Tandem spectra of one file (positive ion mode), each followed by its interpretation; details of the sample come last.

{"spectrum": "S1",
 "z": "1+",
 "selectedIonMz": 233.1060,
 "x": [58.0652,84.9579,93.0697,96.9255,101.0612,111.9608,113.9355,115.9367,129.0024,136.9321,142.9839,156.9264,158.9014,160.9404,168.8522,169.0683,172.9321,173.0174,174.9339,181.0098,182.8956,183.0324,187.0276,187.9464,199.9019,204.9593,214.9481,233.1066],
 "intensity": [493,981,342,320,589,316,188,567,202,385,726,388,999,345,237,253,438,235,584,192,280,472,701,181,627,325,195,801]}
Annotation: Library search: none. No confident formula. Eluted at 613 s.

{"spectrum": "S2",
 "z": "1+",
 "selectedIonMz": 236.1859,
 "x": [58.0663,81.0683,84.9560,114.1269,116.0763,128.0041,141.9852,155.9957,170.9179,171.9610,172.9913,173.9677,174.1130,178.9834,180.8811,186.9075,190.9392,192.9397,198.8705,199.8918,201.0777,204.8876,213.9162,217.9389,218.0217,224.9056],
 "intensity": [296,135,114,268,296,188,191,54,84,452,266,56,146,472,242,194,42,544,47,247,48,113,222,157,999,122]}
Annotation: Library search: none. No confident formula. Eluted at 598 s.

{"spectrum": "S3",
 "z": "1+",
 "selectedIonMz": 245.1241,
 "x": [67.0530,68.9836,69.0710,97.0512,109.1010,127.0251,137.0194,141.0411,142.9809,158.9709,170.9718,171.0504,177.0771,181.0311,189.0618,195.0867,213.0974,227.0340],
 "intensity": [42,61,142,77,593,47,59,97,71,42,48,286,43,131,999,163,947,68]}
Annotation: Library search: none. No confident formula. Mass differences fit CH4O to 213.0974, C4H8 to 189.0618. Eluted at 570 s.

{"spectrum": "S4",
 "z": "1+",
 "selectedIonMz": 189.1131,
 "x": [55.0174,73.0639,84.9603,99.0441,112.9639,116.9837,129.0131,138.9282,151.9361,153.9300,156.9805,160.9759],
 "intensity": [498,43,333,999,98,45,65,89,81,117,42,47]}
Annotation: Ion C9H17O4+, likely [M+H]+ of C9H16O4; structure open. Estimated probability 0.85. Eluted at 580 s.
Ranked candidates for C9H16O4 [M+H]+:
- 0.17 2-(2-ethoxyethoxy)ethyl prop-2-enoate, C=CC(=O)OCCOCCOCC
- 0.05 2-(3-methoxypropoxy)ethyl prop-2-enoate, C=CC(=O)OCCOCCCOC
- 0.03 2-(2-hydroxybutoxy)ethyl prop-2-enoate, C=CC(=O)OCCOCC(O)CC (in silico)
- 0.75 none of these
Peaks:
- 55.0174 C3H3O+ (C6H14O3 lost)
- 73.0639 C4H9O+ (C5H8O3 lost)
- 99.0441 C5H7O2+ (C4H10O2 lost)

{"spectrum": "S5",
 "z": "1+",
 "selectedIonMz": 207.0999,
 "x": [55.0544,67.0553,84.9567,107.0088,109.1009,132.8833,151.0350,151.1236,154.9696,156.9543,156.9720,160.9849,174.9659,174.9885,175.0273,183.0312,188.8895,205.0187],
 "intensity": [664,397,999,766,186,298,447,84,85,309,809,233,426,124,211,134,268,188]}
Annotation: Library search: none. No confident formula. Eluted at 593 s.

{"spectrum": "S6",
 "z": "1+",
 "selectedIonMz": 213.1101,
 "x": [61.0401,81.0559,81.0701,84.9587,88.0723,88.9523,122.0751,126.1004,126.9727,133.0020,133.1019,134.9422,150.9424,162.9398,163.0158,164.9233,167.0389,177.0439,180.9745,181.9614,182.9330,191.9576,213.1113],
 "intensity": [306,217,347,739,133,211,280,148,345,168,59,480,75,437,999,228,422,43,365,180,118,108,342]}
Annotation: Tentative composition C9H18NaO4+. This spectrum alone may not be enough to confirm it. Some main peaks are unassigned, so the spectrum may be mixed. Eluted at 614 s.

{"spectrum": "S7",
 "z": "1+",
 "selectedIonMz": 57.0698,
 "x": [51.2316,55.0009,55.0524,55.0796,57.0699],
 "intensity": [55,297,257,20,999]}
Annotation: Tentative composition C4H9+. Eluted at 570 s.

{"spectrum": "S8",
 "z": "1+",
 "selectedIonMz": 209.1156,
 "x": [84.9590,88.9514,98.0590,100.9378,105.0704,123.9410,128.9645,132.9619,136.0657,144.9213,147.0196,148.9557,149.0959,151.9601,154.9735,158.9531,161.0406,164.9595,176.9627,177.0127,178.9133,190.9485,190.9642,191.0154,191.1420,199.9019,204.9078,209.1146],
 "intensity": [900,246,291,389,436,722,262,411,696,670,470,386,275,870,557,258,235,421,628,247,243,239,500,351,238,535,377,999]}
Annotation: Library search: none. No confident formula. Eluted at 612 s.

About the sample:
Instrument: 6545 Q-TOF LC/MS
Run details: run type: blank
Project: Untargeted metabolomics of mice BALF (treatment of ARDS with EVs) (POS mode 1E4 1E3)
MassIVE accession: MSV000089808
